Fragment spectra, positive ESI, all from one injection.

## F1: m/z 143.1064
{83.0513, 51}; {85.0635, 78}; {86.0523, 41}; {97.1001, 108} (C7H13+ (CH2O2 lost)); {97.9674, 91}; {107.0860, 168} (C8H11+ (2 H2O lost)); {108.0876, 30}; {113.9628, 24}; {125.0668, 30}; {125.0958, 300} (C8H13O+ (H2O lost)); {126.0988, 80}; {128.9371, 25}; {143.1067, 1000} (precursor)
Assignment: Likely formula C8H14O2 ([M+H]+, ion C8H15O2+). This scan alone may not settle the call. Confidence 0.74. Elutes at 0.9 min.

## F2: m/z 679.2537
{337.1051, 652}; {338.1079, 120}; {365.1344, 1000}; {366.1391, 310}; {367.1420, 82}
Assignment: Unknown. Elutes at 0.7 min.

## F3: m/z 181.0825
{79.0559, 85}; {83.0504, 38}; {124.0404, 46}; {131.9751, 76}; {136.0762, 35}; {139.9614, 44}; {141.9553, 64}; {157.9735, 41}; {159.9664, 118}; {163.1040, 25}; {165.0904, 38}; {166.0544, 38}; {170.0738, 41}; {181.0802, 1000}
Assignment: Likely inorganic or metal-containing ion. This scan alone may not settle the call. Confidence 0.61. Elutes at 1.2 min.

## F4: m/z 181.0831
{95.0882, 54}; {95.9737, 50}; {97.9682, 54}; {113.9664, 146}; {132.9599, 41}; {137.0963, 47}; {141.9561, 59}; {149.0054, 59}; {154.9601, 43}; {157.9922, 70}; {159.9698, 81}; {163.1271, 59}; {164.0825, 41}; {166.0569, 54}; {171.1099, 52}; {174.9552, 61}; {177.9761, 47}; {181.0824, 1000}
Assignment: Likely inorganic or metal-containing ion. This scan alone may not settle the call. Confidence 0.76. Elutes at 1.1 min.

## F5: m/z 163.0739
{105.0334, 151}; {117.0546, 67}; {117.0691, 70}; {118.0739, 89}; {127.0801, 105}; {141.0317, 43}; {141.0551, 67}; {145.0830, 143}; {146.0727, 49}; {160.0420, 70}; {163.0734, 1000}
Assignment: Tentative composition C8H12NaO2+. This scan alone may not settle the call. Elutes at 0.6 min.

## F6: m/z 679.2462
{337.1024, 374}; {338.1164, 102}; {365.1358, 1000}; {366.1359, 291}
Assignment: Tentative composition C35H35N8O5S+. This scan alone may not settle the call. Confidence 0.71. Elutes at 1.3 min.
Candidates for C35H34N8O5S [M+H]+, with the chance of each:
[C-]#[N+]C(=Cc1cc2c(s1)-c1ccc(N(C)CCOC(=O)NCc3ccc(COc4nc(N)nc5nc[nH]c45)cc3)cc1C2(C)C)C(=O)OC 0.19
COC(=O)C(C#N)=Cc1cc2c(s1)-c1ccc(N(C)CCOC(=O)NCc3ccc(COc4nc(N)nc5nc[nH]c45)cc3)cc1C2(C)C 0.07
other 0.74

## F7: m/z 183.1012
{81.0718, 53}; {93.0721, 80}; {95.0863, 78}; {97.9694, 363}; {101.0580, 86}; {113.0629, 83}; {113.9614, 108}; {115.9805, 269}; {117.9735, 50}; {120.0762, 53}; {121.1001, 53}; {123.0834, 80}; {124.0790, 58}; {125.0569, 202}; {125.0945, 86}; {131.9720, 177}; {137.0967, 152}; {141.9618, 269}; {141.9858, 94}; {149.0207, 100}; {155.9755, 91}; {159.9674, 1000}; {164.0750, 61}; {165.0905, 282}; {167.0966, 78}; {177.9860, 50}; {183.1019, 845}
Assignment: Ion formula C10H15O3+; adduct and structure open. This scan alone may not settle the call. Much of the strong signal is not assigned to this ion. Elutes at 1.5 min.

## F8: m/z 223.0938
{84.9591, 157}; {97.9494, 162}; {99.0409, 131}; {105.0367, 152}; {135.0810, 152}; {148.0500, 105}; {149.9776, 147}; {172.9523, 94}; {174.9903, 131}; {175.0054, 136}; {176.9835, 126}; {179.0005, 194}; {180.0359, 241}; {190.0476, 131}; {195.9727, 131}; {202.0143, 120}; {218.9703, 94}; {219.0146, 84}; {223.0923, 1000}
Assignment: Tentative composition C10H16NaO4+. This scan alone may not settle the call. Much of the strong signal is not assigned to this ion. Elutes at 1.5 min.

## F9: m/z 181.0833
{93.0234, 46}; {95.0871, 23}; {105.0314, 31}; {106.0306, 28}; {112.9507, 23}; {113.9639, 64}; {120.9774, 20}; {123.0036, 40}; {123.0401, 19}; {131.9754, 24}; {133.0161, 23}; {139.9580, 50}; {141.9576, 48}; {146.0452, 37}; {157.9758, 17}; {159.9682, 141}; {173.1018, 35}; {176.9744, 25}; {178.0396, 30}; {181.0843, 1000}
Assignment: Likely inorganic or metal-containing ion. This scan alone may not settle the call. Confidence 0.78. Elutes at 1.1 min.

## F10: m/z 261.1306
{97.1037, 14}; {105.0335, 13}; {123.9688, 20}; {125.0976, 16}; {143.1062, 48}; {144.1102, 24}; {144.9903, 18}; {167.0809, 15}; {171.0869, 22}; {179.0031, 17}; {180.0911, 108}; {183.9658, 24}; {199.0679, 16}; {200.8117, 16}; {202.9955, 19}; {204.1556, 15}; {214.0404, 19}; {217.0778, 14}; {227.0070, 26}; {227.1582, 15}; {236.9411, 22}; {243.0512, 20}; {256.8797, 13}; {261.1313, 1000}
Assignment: Tentative composition C10H22NaO6+. Another ion of the same compound would help confirm this. Elutes at 1.0 min.

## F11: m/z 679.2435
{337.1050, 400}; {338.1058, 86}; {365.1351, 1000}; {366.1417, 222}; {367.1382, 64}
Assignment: Likely formula C35H34N8O5S ([M+H]+, ion C35H35N8O5S+). This scan alone may not settle the call. Confidence 0.75. Elutes at 1.4 min.
Candidates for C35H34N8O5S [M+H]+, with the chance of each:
[C-]#[N+]C(=Cc1cc2c(s1)-c1ccc(N(C)CCOC(=O)NCc3ccc(COc4nc(N)nc5nc[nH]c45)cc3)cc1C2(C)C)C(=O)OC 0.22
COC(=O)C(C#N)=Cc1cc2c(s1)-c1ccc(N(C)CCOC(=O)NCc3ccc(COc4nc(N)nc5nc[nH]c45)cc3)cc1C2(C)C 0.08
other 0.70

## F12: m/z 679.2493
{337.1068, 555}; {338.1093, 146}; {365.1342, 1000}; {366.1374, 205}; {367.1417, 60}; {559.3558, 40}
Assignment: Candidate ion formulas, none certain: C35H39N2O12+ 0.11. Elutes at 0.8 min.

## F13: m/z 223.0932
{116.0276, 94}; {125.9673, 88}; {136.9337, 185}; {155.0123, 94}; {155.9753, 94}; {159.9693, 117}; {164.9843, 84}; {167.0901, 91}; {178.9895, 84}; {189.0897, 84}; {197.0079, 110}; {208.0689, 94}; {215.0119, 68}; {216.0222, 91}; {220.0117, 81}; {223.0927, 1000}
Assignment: Tentative composition C10H16NaO4+. This scan alone may not settle the call. Elutes at 1.5 min.

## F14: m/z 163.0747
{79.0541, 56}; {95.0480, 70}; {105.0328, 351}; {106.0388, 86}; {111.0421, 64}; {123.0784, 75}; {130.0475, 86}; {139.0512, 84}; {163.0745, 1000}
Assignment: Likely formula C10H10O2 ([M+H]+, ion C10H11O2+). Elutes at 1.3 min.

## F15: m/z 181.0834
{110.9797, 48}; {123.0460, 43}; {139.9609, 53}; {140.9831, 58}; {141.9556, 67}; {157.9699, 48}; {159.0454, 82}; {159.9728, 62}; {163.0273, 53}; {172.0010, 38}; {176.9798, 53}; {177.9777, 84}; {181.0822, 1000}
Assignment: Likely inorganic or metal-containing ion. This scan alone may not settle the call. Confidence 0.78. Elutes at 1.0 min.

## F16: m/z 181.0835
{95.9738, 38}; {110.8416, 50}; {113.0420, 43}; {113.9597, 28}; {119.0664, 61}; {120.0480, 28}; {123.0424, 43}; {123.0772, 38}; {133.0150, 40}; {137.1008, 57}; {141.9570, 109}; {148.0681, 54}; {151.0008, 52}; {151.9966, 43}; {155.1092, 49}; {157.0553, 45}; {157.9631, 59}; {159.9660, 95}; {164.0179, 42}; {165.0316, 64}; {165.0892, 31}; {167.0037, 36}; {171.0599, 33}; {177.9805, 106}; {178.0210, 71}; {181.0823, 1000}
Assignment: Likely inorganic or metal-containing ion. This scan alone may not settle the call. Confidence 0.78. Elutes at 1.1 min.

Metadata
Source: Homo sapiens
Instrument: maXis
Preparation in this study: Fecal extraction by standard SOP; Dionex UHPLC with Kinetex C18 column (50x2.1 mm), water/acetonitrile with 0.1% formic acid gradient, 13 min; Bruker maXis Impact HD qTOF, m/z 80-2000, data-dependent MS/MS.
This injection: material: feces
Dataset: Danone fermentation study
